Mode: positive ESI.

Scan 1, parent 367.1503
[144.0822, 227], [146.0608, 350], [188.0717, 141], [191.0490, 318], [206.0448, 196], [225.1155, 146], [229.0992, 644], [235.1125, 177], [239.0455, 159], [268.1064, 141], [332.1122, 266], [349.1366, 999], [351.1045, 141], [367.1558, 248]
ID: Best ion formula, uncertain: C17H23N2O7+. This scan alone may not settle the call. Retention 3.0 min.

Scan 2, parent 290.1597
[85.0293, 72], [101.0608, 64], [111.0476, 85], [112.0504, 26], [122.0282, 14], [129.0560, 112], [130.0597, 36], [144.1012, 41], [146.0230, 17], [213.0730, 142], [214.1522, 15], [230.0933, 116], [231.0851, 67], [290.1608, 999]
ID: Ion formula C13H24NO6+; adduct and structure open. Retention 3.1 min.

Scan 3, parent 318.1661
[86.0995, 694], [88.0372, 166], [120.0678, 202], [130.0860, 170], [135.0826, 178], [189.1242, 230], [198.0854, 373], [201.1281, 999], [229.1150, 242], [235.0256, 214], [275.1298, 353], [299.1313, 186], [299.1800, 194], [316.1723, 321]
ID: Best ion formula, uncertain: C13H24N3O6+. Some main peaks are unassigned, so the spectrum may be mixed. Retention 3.1 min.

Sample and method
Organism or sample type: Mus musculus
Instrument: maXis 4G
Preparation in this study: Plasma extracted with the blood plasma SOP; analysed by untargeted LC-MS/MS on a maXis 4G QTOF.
Run details: group: germ-free mouse
Data set: Nobel twin study blood plasma
